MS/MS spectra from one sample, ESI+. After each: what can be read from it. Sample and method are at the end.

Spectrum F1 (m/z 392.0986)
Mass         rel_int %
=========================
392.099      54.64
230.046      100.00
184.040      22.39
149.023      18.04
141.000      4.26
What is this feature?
Precursor loses C6H10O5 to 230.046. Candidate ion formulas, none certain: C19H22NO4S2+, score 0.31. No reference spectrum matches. Retention time: 5.6 min.

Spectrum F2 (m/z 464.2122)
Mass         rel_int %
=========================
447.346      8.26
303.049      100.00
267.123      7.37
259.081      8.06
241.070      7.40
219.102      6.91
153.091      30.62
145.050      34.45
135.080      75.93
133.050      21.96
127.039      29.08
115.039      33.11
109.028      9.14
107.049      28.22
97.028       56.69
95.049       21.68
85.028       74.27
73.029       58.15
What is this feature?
Ion C20H34NO11+, likely [M+NH4]+ of C20H30O11; structure open. Estimated probability 0.96. Retention time: 8.5 min.
Peaks: m/z 73.029 C3H5O2+; m/z 85.028 C4H5O2+; m/z 95.049 C6H7O+; m/z 97.028 C5H5O2+; m/z 107.049 C7H7O+; m/z 109.028 C6H5O2+; m/z 115.039 C5H7O3+; m/z 127.039 C6H7O3+; m/z 133.050 C5H9O4+; m/z 135.080 C9H11O+; m/z 145.050 C6H9O4+; m/z 153.091 C9H13O2+; m/z 219.102 C13H15O3+; m/z 241.070 C11H13O6+; m/z 259.081 C11H15O7+; m/z 267.123 C14H19O5+

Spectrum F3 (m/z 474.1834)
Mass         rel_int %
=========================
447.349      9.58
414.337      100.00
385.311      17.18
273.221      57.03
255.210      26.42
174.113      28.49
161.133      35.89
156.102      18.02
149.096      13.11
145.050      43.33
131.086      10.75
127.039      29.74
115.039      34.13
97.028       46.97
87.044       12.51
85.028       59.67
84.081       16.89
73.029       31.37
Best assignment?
Low-mass fragments fit 174.113 C8H16NO3+, 161.133 C12H17+, 156.102 C8H14NO2+, 149.096 C10H13O+, 131.086 C10H11+, 127.039 C6H7O3+, 115.039 C5H7O3+, 97.028 C5H5O2+, 87.044 C4H7O2+, 85.028 C4H5O2+, 84.081 C5H10N+, 73.029 C3H5O2+. Often a marker: 84.081 (lysine or pipecolate immonium); isomers are possible. Formula: undetermined. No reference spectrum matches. Retention time: 8.7 min.

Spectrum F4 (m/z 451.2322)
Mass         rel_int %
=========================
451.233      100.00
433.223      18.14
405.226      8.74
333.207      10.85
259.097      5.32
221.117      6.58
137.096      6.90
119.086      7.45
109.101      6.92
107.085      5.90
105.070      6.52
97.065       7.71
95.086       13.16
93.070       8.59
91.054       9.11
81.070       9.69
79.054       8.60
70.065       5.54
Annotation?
Precursor loses H2O to 433.223, CH2O2 to 405.226. Low-mass fragments fit 137.096 C9H13O+, 119.086 C9H11+, 109.101 C8H13+, 107.085 C8H11+, 105.070 C8H9+, 97.065 C6H9O+, 95.086 C7H11+, 93.070 C7H9+, 91.054 C7H7+, 81.070 C6H9+, 79.054 C6H7+, 70.065 C4H8N+. Often a marker: 91.054 (benzyl or tropylium), 70.065 (proline immonium); isomers are possible. Formula: undetermined. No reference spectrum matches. Retention time: 10.1 min.

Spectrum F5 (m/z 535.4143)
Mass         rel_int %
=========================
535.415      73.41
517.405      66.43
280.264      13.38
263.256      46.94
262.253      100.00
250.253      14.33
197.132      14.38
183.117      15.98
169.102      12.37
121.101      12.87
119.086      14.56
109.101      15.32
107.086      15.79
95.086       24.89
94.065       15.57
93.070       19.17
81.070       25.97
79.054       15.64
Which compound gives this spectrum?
Composition C36H55O3+; not identified further. A better scan would help confirm this. Estimated probability 0.97. Retention time: 11.9 min.
Peaks: m/z 79.054 C6H7+; m/z 81.070 C6H9+; m/z 93.070 C7H9+; m/z 95.086 C7H11+; m/z 107.086 C8H11+; m/z 109.101 C8H13+; m/z 119.086 C9H11+; m/z 121.101 C9H13+; m/z 169.102 C13H13+; m/z 183.117 C14H15+; m/z 197.132 C15H17+; m/z 517.405 C36H53O2+ (loss of H2O); m/z 535.415 C36H55O3+ (precursor)

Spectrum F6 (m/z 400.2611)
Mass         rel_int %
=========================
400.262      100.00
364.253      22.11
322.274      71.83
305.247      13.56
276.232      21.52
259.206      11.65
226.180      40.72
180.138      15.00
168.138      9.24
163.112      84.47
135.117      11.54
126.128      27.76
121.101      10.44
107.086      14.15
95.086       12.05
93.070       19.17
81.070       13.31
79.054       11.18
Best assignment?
Candidate ion formulas, none certain: C21H39NO4P+, score 0.72. Under C21H39NO4P+: peaks explained: 276.232 C18H30NO+, 259.206 C18H27O+, 180.138 C11H18NO+, 168.138 C10H18NO+, 163.112 C11H15O+, 135.117 C10H15+, 126.128 C8H16N+, 121.101 C9H13+, 107.086 C8H11+, 95.086 C7H11+, 93.070 C7H9+, 81.070 C6H9+, 79.054 C6H7+. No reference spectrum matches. Retention time: 12.4 min.

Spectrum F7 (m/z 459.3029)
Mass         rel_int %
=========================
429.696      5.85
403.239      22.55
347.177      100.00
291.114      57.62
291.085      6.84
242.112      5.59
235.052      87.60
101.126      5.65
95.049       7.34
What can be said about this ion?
Ion C28H44O3P+, likely [M+H]+ of C28H43O3P; structure open. Likely class: Benzene and substituted derivatives. Estimated probability 0.89. Retention time: 14.9 min.
Candidates for C28H43O3P [M+H]+, with the chance of each: bis(2,4-ditert-butylphenyl) hydrogen phosphite, CC(C)(C)c1ccc(OP(O)Oc2ccc(C(C)(C)C)cc2C(C)(C)C)c(C(C)(C)C)c1: 0.49; bis(3,5-ditert-butylphenyl) hydrogen phosphite, CC(C)(C)c1cc(OP(O)Oc2cc(C(C)(C)C)cc(C(C)(C)C)c2)cc(C(C)(C)C)c1: 0.03; bis(3,4-ditert-butylphenyl) hydrogen phosphite, CC(C)(C)c1ccc(OP(O)Oc2ccc(C(C)(C)C)c(C(C)(C)C)c2)cc1C(C)(C)C: 0.03; other: 0.45
Peaks: m/z 235.052 C12H12O3P+; m/z 291.114 C16H20O3P+; m/z 347.177 C20H28O3P+; m/z 403.239 C24H36O3P+ (loss of C4H8)

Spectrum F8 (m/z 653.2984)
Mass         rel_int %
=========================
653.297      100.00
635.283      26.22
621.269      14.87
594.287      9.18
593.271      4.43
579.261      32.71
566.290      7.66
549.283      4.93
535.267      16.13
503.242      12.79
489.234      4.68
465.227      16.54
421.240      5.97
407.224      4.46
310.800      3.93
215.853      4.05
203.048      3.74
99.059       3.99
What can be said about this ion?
Ion C37H41N4O7+, likely [M+H]+ of C37H40N4O7; structure open. Estimated probability 0.90. Retention time: 15.2 min.
Candidates for C37H40N4O7 [M+H]+, with the chance of each: C=Cc1c(C)c2cc3nc(c4c5nc(cc6[nH]c(cc1[nH]2)c(C)c6CC)C(C)=C5C(=O)OC4(OC)C(=O)OC)C(CCC(=O)OC)C3C: 0.17; C=Cc1c2[nH]c(c1C)C=C1N=C(C(=C(O)C(=O)OC)C3=NC(=CC4=NC(=C2)C(C)=C4CC)C(C)=C3C(=O)OC)C(CCC(=O)OC)C1C: 0.17; CCC1=C(C=O)c2cc3[nH]c(cc4nc(c5c6[nH]c(cc1n2)c(C)c6C(=O)C5(OC)C(=O)OC)C(CCC(=O)OC)C4C)c(C)c3CC (in silico): 0.03; other: 0.63
Peaks: m/z 407.224 C27H27N4+; m/z 421.240 C28H29N4+; m/z 503.242 C31H35O6+; m/z 566.290 C36H40NO5+ (loss of CHN3O2); m/z 579.261 C34H35N4O5+ (loss of C3H6O2); m/z 621.269 C36H37N4O6+ (loss of CH4O); m/z 653.297 C37H41N4O7+ (precursor)

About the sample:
Organism: Solanum lycopersicum
Mass spectrometer: Q Exactive
This injection: material: Seedling; extract: methanol-water (1:1); method: Scherzo column, positive ESI, Q Exactive; time: 48h
Project: Tomato Endophyte Positive Mode
Tags: Tomato, Endophyte
MassIVE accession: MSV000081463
